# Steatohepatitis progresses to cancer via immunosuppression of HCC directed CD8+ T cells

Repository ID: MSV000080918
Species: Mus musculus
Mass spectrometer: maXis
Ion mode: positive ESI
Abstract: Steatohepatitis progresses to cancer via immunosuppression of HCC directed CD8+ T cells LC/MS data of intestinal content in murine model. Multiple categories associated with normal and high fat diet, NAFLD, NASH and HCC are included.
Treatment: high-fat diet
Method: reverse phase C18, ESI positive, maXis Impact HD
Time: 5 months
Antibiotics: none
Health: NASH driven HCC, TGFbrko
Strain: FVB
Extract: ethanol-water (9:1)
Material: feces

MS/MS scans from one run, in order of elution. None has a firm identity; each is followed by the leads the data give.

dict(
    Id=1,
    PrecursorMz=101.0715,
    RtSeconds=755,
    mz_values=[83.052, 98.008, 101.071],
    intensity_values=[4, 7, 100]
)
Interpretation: Tentative composition C4H9N2O+.

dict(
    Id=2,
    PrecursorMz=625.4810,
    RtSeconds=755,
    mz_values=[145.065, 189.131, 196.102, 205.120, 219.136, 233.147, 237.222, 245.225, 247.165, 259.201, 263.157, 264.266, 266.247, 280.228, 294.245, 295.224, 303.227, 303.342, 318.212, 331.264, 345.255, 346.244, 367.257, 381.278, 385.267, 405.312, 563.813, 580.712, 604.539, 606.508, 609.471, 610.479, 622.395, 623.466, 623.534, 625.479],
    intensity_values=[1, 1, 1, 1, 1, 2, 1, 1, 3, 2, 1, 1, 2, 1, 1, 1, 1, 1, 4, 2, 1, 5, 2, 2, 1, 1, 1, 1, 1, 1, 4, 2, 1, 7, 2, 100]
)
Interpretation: Tentative composition C38H66NaO5+. This ion alone may not settle the call.

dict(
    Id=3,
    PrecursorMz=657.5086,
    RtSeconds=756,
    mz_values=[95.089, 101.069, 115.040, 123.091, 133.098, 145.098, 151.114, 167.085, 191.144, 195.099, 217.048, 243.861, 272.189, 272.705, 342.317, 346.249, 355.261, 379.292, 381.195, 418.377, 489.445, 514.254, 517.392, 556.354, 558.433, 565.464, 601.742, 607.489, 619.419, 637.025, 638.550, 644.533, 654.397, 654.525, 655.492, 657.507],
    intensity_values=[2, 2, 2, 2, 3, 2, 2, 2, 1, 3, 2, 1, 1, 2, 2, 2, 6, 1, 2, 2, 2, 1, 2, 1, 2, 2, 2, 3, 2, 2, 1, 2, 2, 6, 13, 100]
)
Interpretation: Tentative composition C39H70NaO6+. This ion alone may not settle the call.

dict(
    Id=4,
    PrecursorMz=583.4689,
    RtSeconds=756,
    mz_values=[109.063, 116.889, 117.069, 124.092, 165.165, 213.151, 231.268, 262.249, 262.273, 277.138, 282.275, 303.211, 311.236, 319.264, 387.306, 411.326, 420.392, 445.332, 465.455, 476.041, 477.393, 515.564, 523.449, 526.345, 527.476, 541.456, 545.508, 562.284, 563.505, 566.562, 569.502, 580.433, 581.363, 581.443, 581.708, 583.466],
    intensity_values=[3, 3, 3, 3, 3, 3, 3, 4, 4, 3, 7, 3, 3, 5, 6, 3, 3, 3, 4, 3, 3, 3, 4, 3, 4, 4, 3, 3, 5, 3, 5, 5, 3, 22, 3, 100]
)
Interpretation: Tentative composition C36H64NaO4+. This ion alone may not settle the call.

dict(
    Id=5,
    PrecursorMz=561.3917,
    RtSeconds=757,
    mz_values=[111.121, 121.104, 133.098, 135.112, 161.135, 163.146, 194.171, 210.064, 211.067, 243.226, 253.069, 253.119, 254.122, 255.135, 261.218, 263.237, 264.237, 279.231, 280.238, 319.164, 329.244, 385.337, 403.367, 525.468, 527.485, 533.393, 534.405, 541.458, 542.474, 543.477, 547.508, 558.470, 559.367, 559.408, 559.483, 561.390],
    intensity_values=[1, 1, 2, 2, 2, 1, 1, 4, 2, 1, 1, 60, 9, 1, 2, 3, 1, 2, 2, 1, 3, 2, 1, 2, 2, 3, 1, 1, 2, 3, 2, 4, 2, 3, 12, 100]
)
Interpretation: Tentative composition C30H58O7P+. Confidence 0.59.
Peaks: m/z 253.119 C10H22O5P+ | m/z 263.237 C18H31O+ | m/z 533.393 C29H58O6P+ (CO lost) | m/z 561.390 C30H58O7P+ (precursor)

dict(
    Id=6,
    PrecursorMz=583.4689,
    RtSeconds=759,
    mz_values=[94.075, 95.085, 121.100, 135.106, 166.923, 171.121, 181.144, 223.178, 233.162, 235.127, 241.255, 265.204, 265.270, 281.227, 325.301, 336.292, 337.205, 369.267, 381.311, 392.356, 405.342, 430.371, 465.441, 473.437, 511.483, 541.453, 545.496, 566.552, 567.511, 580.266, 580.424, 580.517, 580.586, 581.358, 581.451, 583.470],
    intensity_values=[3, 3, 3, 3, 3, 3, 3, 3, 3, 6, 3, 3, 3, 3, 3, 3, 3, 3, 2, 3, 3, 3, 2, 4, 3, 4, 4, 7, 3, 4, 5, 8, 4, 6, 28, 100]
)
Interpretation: Tentative composition C36H64NaO4+. This ion alone may not settle the call.

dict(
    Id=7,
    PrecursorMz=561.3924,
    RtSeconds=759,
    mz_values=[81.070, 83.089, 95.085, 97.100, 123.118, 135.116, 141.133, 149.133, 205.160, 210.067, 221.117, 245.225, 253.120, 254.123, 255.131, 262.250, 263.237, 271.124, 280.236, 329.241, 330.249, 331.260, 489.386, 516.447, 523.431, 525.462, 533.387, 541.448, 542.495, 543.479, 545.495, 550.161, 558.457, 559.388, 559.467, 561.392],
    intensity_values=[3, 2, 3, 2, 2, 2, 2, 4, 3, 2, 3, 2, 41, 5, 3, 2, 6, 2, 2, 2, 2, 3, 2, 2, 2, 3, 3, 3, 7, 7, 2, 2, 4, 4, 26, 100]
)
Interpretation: Small ions: 149.133 C11H17+, 95.085 C7H11+, 81.070 C6H9+.

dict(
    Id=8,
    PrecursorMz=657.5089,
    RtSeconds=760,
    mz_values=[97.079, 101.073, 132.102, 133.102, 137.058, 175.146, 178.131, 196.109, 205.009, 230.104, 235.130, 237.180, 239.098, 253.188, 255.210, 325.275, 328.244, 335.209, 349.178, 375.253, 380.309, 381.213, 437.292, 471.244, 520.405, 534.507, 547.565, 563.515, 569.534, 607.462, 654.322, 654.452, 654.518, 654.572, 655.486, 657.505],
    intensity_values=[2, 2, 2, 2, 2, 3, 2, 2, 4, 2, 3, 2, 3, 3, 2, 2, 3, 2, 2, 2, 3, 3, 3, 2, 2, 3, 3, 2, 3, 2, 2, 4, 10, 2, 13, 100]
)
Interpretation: Tentative composition C39H70NaO6+. This ion alone may not settle the call.
